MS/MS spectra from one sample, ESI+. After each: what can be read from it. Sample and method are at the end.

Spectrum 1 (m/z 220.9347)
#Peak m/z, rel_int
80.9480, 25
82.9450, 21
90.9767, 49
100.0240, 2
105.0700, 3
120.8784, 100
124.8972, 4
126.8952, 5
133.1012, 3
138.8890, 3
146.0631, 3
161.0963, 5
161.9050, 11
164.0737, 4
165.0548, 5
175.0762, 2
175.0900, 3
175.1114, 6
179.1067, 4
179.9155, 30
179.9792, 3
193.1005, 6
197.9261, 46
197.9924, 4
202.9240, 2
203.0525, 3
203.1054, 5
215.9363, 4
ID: Reads as inorganic or metal-containing ion. This scan alone may not settle the call. Estimated probability 0.78. tR 37 s.

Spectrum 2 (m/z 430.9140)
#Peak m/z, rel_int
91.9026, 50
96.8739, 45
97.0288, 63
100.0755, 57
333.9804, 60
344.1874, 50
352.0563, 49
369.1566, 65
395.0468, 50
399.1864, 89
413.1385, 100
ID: Reads as inorganic or metal-containing ion. This scan alone may not settle the call. Estimated probability 0.78. tR 39 s.

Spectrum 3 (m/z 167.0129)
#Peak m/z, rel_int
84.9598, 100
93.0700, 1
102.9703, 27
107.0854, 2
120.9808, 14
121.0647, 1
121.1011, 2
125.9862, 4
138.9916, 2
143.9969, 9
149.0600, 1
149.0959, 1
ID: Reads as inorganic or metal-containing ion. Estimated probability 0.80. tR 32 s.

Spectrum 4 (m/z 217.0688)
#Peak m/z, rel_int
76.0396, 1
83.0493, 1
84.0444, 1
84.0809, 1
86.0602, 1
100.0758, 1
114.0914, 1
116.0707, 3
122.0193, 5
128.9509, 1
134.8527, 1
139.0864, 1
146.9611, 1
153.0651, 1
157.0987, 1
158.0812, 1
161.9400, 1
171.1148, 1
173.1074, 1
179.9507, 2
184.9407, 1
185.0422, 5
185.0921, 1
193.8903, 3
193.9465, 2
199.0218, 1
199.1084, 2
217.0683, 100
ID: Reads as inorganic or metal-containing ion. This scan alone may not settle the call. Estimated probability 0.78. tR 40 s.

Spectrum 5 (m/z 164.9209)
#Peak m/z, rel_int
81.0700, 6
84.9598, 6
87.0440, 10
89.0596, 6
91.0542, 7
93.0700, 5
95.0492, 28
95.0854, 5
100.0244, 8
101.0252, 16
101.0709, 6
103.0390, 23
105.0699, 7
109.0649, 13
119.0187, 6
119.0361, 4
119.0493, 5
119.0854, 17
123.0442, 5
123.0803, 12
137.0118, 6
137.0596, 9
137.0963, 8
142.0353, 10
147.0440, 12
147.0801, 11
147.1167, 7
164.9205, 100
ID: Not annotated. tR 44 s.

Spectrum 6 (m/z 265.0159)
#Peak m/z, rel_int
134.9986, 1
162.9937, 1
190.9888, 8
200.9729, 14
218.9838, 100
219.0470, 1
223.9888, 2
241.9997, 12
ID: Reads as metal adduct ion. Estimated probability 0.66. tR 35 s.

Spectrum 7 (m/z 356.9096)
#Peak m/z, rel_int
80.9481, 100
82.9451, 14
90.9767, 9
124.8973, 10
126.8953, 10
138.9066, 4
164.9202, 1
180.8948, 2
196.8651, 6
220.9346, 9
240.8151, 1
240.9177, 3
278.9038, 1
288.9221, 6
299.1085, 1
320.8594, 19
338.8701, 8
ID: Reads as inorganic or metal-containing ion. Estimated probability 0.80. tR 37 s.

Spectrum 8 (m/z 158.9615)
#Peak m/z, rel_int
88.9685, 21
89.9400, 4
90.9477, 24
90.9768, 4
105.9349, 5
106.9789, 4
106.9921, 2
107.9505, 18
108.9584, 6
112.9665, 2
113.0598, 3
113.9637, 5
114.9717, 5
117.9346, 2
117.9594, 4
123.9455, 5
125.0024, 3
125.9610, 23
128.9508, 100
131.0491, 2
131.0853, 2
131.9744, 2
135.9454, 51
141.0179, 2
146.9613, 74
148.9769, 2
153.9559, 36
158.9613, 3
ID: Reads as inorganic or metal-containing ion. Estimated probability 0.80. tR 32 s.

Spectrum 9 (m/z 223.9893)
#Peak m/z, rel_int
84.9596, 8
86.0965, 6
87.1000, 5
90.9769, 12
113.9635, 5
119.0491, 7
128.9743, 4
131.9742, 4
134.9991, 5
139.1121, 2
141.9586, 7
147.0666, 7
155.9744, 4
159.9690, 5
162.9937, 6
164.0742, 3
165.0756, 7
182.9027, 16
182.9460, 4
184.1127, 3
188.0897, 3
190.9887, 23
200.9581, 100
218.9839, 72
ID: Reads as inorganic or metal-containing ion. Estimated probability 0.80. tR 35 s.

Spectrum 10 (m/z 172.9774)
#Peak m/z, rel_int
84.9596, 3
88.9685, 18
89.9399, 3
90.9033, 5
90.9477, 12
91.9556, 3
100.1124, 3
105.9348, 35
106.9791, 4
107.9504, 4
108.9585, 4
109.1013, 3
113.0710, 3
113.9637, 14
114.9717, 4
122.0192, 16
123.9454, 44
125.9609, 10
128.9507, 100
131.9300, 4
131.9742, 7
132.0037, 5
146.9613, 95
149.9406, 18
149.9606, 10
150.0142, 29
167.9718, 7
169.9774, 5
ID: Reads as inorganic or metal-containing ion. Estimated probability 0.80. tR 50 s.

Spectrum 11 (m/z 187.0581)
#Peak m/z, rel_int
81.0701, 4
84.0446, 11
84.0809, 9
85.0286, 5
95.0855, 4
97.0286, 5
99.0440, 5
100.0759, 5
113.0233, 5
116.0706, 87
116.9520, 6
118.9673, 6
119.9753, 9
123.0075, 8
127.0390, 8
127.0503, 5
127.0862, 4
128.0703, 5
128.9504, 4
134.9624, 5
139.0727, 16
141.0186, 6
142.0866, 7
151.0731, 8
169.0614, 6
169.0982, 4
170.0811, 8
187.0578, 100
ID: Fragments with one fitting formula: 141.0186 C6H5O4+, 127.0503 C5H7N2O2+, 113.0233 C5H5O3+, 99.0440 C5H7O2+, 84.0446 C4H6NO+. tR 52 s.

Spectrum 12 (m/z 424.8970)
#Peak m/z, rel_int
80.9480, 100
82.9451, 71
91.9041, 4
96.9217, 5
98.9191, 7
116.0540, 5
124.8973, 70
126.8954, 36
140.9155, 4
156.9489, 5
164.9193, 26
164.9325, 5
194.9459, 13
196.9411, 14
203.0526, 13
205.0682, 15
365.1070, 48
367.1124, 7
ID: Reads as inorganic or metal-containing ion. Estimated probability 0.80. tR 38 s.

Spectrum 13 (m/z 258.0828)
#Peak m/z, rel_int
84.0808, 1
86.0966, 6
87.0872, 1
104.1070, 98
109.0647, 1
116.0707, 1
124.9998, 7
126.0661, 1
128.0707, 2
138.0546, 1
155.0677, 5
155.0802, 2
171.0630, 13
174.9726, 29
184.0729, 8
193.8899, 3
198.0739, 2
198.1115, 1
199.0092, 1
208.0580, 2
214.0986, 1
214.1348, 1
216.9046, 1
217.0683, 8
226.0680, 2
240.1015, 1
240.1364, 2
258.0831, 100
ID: Unknown. tR 38 s.

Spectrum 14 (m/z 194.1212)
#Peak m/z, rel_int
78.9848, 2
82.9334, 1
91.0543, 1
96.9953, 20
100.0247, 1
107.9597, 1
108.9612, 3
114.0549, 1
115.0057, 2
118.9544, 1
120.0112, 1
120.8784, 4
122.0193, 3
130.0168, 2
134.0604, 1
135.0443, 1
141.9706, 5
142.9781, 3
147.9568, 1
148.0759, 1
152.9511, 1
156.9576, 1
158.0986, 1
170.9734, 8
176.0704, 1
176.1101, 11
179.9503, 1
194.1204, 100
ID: Mass differences fit H2O to 176.1101. tR 45 s.

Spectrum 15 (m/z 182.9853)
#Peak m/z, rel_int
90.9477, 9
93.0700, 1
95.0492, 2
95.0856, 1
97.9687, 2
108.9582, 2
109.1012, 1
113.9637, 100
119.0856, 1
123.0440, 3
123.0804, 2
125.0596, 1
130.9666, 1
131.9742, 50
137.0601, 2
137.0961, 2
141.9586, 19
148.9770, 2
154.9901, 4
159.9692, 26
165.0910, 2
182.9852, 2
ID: Reads as inorganic or metal-containing ion. This scan alone may not settle the call. Estimated probability 0.78. tR 32 s.

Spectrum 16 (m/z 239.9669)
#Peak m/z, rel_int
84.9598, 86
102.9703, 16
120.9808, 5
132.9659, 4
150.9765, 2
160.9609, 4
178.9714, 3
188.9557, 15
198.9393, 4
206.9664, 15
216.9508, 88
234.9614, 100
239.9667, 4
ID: Reads as inorganic or metal-containing ion. Estimated probability 0.80. tR 35 s.

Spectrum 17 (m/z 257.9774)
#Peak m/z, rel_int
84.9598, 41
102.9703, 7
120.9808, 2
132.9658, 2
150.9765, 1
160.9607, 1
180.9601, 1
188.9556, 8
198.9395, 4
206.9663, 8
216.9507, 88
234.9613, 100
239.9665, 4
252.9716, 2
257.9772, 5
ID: Reads as inorganic or metal-containing ion. Estimated probability 0.80. tR 35 s.

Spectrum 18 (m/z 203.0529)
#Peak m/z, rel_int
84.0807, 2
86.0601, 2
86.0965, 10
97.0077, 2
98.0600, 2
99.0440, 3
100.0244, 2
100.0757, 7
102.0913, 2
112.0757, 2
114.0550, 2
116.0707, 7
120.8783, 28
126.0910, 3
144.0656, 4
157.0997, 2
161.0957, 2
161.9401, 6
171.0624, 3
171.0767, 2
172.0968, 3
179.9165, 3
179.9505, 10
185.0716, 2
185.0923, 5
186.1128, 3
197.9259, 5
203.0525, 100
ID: Fragments with one fitting formula: 98.0600 C5H8NO+. tR 39 s.

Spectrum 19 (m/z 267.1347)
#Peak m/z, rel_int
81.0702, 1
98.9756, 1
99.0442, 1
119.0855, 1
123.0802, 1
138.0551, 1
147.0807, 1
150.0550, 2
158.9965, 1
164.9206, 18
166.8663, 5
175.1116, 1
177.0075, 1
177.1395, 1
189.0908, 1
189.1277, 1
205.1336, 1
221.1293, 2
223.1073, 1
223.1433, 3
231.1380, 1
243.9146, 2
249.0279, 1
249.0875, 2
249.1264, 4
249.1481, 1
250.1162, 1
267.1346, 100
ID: Mass differences fit CH2O2 to 221.1293. Fragments with one fitting formula: 138.0551 C7H8NO2+, 123.0802 C8H11O+, 119.0855 C9H11+, 99.0442 C5H7O2+, 81.0702 C6H9+. tR 44 s.

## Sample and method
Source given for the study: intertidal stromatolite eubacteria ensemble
Instrument: Q Exactive
Preparation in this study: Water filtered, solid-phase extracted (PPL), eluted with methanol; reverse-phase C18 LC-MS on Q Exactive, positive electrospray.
Setting: stromatolite barrage pool
Site: S4
Method: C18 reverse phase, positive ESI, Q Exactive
Material: pool water (dissolved organic matter)
Dataset: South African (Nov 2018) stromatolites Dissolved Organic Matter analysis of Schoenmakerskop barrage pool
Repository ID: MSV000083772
